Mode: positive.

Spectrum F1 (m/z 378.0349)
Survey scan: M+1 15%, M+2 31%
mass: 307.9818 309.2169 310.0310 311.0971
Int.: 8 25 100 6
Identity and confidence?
Reads as inorganic or metal-containing ion. This scan alone may not settle the call. Confidence 0.78. Observed at 1390 s. CE 35.

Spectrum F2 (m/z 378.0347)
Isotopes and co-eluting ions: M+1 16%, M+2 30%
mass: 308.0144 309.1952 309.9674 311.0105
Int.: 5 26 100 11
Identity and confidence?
Reads as inorganic or metal-containing ion. This scan alone may not settle the call. Confidence 0.78. Observed at 1392 s. CE 35.

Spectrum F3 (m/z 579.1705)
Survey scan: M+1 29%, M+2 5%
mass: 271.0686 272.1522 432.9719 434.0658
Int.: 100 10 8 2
assignment: [C8H15O10+] - - -
Identity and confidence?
Ion formula probably C27H31O14+. This scan alone may not settle the call. Confidence 0.88. Observed at 1393 s. CE 35.
Possible structures (probability): Rhoifolin, CC1OC(OC2C(Oc3cc(O)c4c(=O)cc(-c5ccc(O)cc5)oc4c3)OC(CO)C(O)C2O)C(O)C(O)C1O as [M+H]+: 0.21; pelargonidin-3-O-rutinoside, CC1OC(OCC2OC(Oc3cc4c(O)cc(O)cc4[o+]c3-c3ccc(O)cc3)C(O)C(O)C2O)C(O)C(O)C1O as [M]+: 0.04; not listed: 0.75

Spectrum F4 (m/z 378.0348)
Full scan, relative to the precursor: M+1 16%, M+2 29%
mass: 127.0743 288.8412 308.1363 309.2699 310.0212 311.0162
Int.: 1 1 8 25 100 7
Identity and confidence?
Reads as inorganic or metal-containing ion. This scan alone may not settle the call. Confidence 0.78. Observed at 1394 s. CE 35.

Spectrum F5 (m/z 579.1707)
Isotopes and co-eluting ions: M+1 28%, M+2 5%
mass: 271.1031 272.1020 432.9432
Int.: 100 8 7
assignment: [C9H19O9+] - -
Which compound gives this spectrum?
Ion formula probably C27H31O14+. This scan alone may not settle the call. Confidence 0.88. Observed at 1396 s. CE 35.
Possible structures (probability): Rhoifolin, CC1OC(OC2C(Oc3cc(O)c4c(=O)cc(-c5ccc(O)cc5)oc4c3)OC(CO)C(O)C2O)C(O)C(O)C1O as [M+H]+: 0.21; pelargonidin-3-O-rutinoside, CC1OC(OCC2OC(Oc3cc4c(O)cc(O)cc4[o+]c3-c3ccc(O)cc3)C(O)C(O)C2O)C(O)C(O)C1O as [M]+: 0.04; not listed: 0.75

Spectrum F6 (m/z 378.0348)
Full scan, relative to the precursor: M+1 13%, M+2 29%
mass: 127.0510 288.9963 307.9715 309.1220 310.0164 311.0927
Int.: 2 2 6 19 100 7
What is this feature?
Reads as inorganic or metal-containing ion. This scan alone may not settle the call. Confidence 0.78. Observed at 1396 s. CE 35.

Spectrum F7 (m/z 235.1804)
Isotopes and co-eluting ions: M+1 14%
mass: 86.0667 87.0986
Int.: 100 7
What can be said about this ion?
Ion formula probably C14H23N2O+. Some main peaks are unassigned, so the spectrum may be mixed. Observed at 1397 s. CE 35.

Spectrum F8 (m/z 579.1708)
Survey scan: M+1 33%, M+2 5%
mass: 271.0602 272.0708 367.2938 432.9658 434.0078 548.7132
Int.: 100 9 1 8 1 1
assignment: [C15H11O5+] - - - - -
What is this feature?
Ion formula probably C27H31O14+. This scan alone may not settle the call. Confidence 0.88. Observed at 1398 s. CE 35.
Possible structures (probability): Rhoifolin, CC1OC(OC2C(Oc3cc(O)c4c(=O)cc(-c5ccc(O)cc5)oc4c3)OC(CO)C(O)C2O)C(O)C(O)C1O as [M+H]+: 0.21; pelargonidin-3-O-rutinoside, CC1OC(OCC2OC(Oc3cc4c(O)cc(O)cc4[o+]c3-c3ccc(O)cc3)C(O)C(O)C2O)C(O)C(O)C1O as [M]+: 0.04; not listed: 0.75

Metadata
Listed for the study as a whole: Jatropha curcas, blank sample
Acquired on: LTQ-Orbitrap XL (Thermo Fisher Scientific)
Run details: tissue: fruit; isolate: KDRI2022_SE15_JC0004; organism: Jatropha curcas; dev stage: stage 4
Study: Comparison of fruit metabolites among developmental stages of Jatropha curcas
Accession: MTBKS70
